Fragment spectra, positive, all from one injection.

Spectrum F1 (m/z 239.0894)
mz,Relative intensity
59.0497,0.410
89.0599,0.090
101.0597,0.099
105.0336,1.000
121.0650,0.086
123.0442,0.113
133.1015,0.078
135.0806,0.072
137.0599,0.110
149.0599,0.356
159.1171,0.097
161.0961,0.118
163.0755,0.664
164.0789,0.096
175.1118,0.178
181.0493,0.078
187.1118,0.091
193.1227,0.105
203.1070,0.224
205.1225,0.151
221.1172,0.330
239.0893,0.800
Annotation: Ion C10H16NaO5+, likely [M+Na]+ of C10H16O5; structure open. This ion alone may not settle the call. Eluted at 165 s.
Peaks: 59.0497 C3H7O+; 89.0599 C4H9O2+; 101.0597 C5H9O2+; 105.0336 C7H5O+; 121.0650 C8H9O+; 123.0442 C7H7O2+; 135.0806 C9H11O+; 137.0599 C8H9O2+; 149.0599 C9H9O2+ (loss of CH7NaO3); 163.0755 C10H11O2+ (loss of H5NaO3); 239.0893 C10H16NaO5+ precursor

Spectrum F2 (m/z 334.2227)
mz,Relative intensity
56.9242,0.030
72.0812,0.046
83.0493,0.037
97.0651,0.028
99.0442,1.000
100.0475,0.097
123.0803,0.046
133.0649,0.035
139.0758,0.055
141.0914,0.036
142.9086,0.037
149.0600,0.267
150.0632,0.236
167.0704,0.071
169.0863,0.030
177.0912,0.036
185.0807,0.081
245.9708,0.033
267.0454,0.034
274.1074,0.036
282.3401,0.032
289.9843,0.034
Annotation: Ion formula probably C16H32NO6+. Eluted at 166 s.
Peaks: 72.0812 C4H10N+; 99.0442 C5H7O2+; 123.0803 C8H11O+; 139.0758 C8H11O2+; 149.0600 C9H9O2+; 167.0704 C9H11O3+

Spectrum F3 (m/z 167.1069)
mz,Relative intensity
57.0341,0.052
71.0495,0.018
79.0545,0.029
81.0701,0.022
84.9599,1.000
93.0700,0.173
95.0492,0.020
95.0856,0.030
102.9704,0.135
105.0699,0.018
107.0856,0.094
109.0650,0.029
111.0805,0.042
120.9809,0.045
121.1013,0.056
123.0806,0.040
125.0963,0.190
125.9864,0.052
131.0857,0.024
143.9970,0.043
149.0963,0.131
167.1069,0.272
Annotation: Ion C10H15O2+, likely [M+H]+ of C10H14O2; structure open. Much of the strong signal is not assigned to this ion. Eluted at 168 s.

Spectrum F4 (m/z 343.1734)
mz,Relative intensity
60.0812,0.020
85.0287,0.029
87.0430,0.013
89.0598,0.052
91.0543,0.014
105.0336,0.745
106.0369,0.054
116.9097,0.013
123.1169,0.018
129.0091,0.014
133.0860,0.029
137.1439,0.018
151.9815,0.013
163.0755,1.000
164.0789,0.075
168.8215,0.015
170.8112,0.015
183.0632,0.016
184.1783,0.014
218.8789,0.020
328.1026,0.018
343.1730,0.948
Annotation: Small ions: 89.0598 C4H9O2+. Ranked ion formulas (unconfirmed): C15H28NaO7+, score 0.18; C21H27O2S+, score 0.12. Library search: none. Eluted at 169 s.

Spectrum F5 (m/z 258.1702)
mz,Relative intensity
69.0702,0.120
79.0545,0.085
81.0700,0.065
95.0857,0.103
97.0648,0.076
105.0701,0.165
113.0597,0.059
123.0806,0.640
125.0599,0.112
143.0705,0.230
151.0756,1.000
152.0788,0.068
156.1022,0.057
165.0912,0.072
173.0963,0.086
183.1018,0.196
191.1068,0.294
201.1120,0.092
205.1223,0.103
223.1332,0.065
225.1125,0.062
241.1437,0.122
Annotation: Ion C13H24NO4+, likely [M+NH4]+ of C13H20O4; structure open. Eluted at 170 s.
Peaks: 69.0702 C5H9+; 79.0545 C6H7+; 81.0700 C6H9+; 95.0857 C7H11+; 97.0648 C6H9O+; 105.0701 C8H9+; 113.0597 C6H9O2+; 123.0806 C8H11O+; 125.0599 C7H9O2+; 143.0705 C7H11O3+; 156.1022 C8H14NO2+; 165.0912 C10H13O2+ (loss of C3H11NO2); 173.0963 C12H13O+ (loss of CH11NO3); 183.1018 C10H15O3+ (loss of C3H9NO); 191.1068 C12H15O2+ (loss of CH9NO2); 201.1120 C10H17O4+ (loss of C3H7N); 205.1223 C13H17O2+ (loss of 2 H2O + NH3); 223.1332 C13H19O3+ (loss of H2O + NH3); 241.1437 C13H21O4+ (loss of NH3)
Ranked candidates for C13H20O4 [M+NH4]+: CC(=O)CC1CCC2OC3CC2(COC3C)O1, p=7%; bis(prop-2-enyl) heptanedioate, C=CCOC(=O)CCCCCC(=O)OCC=C, p=4%; none of these, p=89%

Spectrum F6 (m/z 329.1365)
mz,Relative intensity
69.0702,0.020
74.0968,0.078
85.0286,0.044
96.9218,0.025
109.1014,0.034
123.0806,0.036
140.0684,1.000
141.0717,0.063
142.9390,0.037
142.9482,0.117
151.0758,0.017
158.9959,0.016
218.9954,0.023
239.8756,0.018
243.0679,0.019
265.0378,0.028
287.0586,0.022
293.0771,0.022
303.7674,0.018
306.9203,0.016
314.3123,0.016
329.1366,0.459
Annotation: Ion formula C14H26KO6+; adduct and structure open. This ion alone may not settle the call. Much of the strong signal is not assigned to this ion. Eluted at 174 s.

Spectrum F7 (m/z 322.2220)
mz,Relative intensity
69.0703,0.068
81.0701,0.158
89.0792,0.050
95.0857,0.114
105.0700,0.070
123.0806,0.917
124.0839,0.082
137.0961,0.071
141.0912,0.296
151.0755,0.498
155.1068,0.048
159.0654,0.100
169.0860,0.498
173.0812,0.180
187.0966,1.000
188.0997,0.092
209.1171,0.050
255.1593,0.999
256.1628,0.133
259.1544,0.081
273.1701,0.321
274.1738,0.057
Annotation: Ion C15H32NO6+, likely [M+NH4]+ of C15H28O6; structure open. Eluted at 175 s.
Peaks: 69.0703 C5H9+; 81.0701 C6H9+; 95.0857 C7H11+; 105.0700 C8H9+; 123.0806 C8H11O+; 137.0961 C9H13O+; 141.0912 C8H13O2+; 151.0755 C9H11O2+; 155.1068 C9H15O2+; 159.0654 C7H11O4+; 169.0860 C9H13O3+; 173.0812 C8H13O4+; 209.1171 C12H17O3+; 255.1593 C14H23O4+ (loss of CH9NO2); 259.1544 C13H23O5+ (loss of C2H9NO); 273.1701 C14H25O5+ (loss of CH7NO)

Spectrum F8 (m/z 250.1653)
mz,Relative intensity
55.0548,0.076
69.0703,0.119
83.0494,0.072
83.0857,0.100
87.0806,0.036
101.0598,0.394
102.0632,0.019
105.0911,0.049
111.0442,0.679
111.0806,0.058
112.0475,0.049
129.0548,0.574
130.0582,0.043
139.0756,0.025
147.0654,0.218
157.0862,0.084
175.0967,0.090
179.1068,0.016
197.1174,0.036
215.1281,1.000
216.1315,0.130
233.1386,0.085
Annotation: Tentatively neopentyl glycol adipate, CC(C)(CO)COC(=O)CCCCC(=O)O (C11H20O5, [M+NH4]+). Class: Hydroxy acids and derivatives. Eluted at 175 s.
Peaks: 55.0548 C4H7+; 69.0703 C5H9+; 83.0494 C5H7O+; 83.0857 C6H11+; 101.0598 C5H9O2+; 105.0911 C5H13O2+; 111.0442 C6H7O2+; 111.0806 C7H11O+; 129.0548 C6H9O3+; 147.0654 C6H11O4+; 157.0862 C8H13O3+ (loss of C3H11NO2); 175.0967 C8H15O4+ (loss of C3H9NO); 215.1281 C11H19O4+ (loss of H2O + NH3); 233.1386 C11H21O5+ (loss of NH3)
Ranked candidates for C11H20O5 [M+NH4]+: neopentyl glycol adipate, CC(C)(CO)COC(=O)CCCCC(=O)O, p=64%; 6-(2-hydroxypentoxy)-6-oxohexanoic acid, CCCC(O)COC(=O)CCCCC(=O)O, p=4%; 6-(3-hydroxypentoxy)-6-oxohexanoic acid, CCC(O)CCOC(=O)CCCCC(=O)O, p=4%; 6-(5-hydroxypentoxy)-6-oxohexanoic acid, O=C(O)CCCCC(=O)OCCCCCO, p=3%; none of these, p=25%

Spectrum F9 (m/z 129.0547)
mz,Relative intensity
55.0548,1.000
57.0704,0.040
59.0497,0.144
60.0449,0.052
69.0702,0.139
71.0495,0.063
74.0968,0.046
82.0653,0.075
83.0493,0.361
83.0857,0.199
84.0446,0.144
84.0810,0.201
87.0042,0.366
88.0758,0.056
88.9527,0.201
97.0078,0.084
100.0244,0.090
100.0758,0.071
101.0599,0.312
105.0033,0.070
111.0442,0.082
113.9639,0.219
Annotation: Mass differences fit CO to 101.0599, CH2O2 to 83.0493, C2H2O3 to 55.0548. Small ions: 111.0442 C6H7O2+, 101.0599 C5H9O2+, 84.0446 C4H6NO+, 83.0493 C5H7O+, 71.0495 C4H7O+, 69.0702 C5H9+, 60.0449 C2H6NO+, 59.0497 C3H7O+, 55.0548 C4H7+. No formula scored well. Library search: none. Eluted at 176 s.

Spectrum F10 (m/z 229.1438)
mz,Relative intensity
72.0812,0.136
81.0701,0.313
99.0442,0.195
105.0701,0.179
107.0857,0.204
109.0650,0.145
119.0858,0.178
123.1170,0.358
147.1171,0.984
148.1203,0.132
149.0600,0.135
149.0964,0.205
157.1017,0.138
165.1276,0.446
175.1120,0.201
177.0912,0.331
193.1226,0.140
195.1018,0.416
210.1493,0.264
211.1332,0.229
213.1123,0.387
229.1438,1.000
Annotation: Likely the lipid FA 12:2;O2 (C12H20O4, [M+H]+). Eluted at 178 s.
Peaks: 81.0701 C6H9+; 99.0442 C5H7O2+; 105.0701 C8H9+; 107.0857 C8H11+; 109.0650 C7H9O+; 119.0858 C9H11+; 123.1170 C9H15+; 147.1171 C11H15+ (loss of CH6O4); 149.0600 C9H9O2+ (loss of C3H12O2); 149.0964 C10H13O+ (loss of C2H8O3); 157.1017 C12H13+ (loss of H8O4); 165.1276 C11H17O+ (loss of CH2O2 + H2O); 175.1120 C12H15O+ (loss of 3 H2O); 177.0912 C11H13O2+ (loss of CH8O2); 193.1226 C12H17O2+ (loss of 2 H2O); 195.1018 C11H15O3+ (loss of CH6O); 211.1332 C12H19O3+ (loss of H2O); 213.1123 C11H17O4+ (loss of CH4); 229.1438 C12H21O4+ precursor

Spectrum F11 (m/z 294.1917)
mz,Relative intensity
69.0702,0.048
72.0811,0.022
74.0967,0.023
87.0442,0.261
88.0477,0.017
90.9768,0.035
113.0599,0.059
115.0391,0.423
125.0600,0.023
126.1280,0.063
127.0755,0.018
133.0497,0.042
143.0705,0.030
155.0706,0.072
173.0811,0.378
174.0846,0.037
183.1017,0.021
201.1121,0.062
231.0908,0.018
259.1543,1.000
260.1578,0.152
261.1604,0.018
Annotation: Ion formula probably C13H28NO6+. Eluted at 179 s.
Peaks: 69.0702 C5H9+; 87.0442 C4H7O2+; 113.0599 C6H9O2+; 115.0391 C5H7O3+; 126.1280 C8H16N+; 133.0497 C5H9O4+; 155.0706 C8H11O3+; 201.1121 C10H17O4+ (loss of C3H11NO2); 259.1543 C13H23O5+ (loss of H2O + NH3)

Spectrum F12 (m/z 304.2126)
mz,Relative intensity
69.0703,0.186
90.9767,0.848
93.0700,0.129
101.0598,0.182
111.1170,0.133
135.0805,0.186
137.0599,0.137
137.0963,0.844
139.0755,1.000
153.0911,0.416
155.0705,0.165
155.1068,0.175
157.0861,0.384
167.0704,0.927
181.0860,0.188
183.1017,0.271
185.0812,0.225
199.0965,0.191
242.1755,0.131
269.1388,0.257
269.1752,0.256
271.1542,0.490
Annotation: Ion formula probably C15H30NO5+. The call may need more than this one scan. Eluted at 180 s.
Peaks: 69.0703 C5H9+; 93.0700 C7H9+; 101.0598 C5H9O2+; 111.1170 C8H15+; 135.0805 C9H11O+; 137.0599 C8H9O2+; 137.0963 C9H13O+; 139.0755 C8H11O2+; 153.0911 C9H13O2+; 155.0705 C8H11O3+; 155.1068 C9H15O2+; 157.0861 C8H13O3+; 167.0704 C9H11O3+; 242.1755 C13H24NO3+ (loss of C2H6O2); 269.1752 C15H25O4+ (loss of H2O + NH3)

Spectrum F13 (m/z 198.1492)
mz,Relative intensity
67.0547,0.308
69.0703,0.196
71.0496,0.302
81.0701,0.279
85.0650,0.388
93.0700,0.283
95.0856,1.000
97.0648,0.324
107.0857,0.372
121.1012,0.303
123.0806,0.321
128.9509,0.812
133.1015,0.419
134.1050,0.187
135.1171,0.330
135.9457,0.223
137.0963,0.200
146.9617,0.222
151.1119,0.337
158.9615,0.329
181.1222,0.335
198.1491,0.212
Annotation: Ion C11H20NO2+, likely [M+NH4]+ of C11H16O2; structure open. Eluted at 180 s.
Peaks: 67.0547 C5H7+; 69.0703 C5H9+; 71.0496 C4H7O+; 81.0701 C6H9+; 85.0650 C5H9O+; 93.0700 C7H9+; 95.0856 C7H11+; 97.0648 C6H9O+; 107.0857 C8H11+ (loss of C3H9NO2); 121.1012 C9H13+ (loss of C2H7NO2); 123.0806 C8H11O+ (loss of C3H9NO); 133.1015 C10H13+ (loss of CH7NO2); 135.1171 C10H15+ (loss of CH5NO2); 137.0963 C9H13O+ (loss of C2H7NO); 151.1119 C10H15O+ (loss of CH5NO); 181.1222 C11H17O2+ (loss of NH3); 198.1491 C11H20NO2+ precursor

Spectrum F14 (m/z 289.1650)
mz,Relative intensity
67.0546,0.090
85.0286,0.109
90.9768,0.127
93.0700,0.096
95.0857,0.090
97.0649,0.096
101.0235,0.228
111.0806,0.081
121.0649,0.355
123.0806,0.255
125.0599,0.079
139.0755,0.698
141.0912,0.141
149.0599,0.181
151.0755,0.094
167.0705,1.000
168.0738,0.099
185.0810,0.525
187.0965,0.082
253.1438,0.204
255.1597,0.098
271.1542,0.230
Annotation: Ion formula C14H25O6+; adduct and structure open. Eluted at 180 s.
Peaks: 67.0546 C5H7+; 85.0286 C4H5O2+; 93.0700 C7H9+; 95.0857 C7H11+; 97.0649 C6H9O+; 101.0235 C4H5O3+; 111.0806 C7H11O+; 121.0649 C8H9O+; 123.0806 C8H11O+; 125.0599 C7H9O2+; 139.0755 C8H11O2+; 141.0912 C8H13O2+; 149.0599 C9H9O2+; 151.0755 C9H11O2+; 185.0810 C9H13O4+; 187.0965 C9H15O4+; 253.1438 C14H21O4+ (loss of 2 H2O); 271.1542 C14H23O5+ (loss of H2O)

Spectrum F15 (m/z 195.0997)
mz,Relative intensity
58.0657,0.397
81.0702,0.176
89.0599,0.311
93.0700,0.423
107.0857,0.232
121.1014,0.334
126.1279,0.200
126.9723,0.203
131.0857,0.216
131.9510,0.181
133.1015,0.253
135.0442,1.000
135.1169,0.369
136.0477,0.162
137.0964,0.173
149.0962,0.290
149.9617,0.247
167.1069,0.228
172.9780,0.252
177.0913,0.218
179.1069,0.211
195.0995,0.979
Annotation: Ion formula probably C9H16NaO3+. A better scan would help confirm this. Eluted at 182 s.

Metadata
Source: Mus musculus
MS platform: Q Exactive
Method: C18 positive mode DDA Q Exactive
Material: serum
Dataset: Maternal Infant Mouse Antibiotics
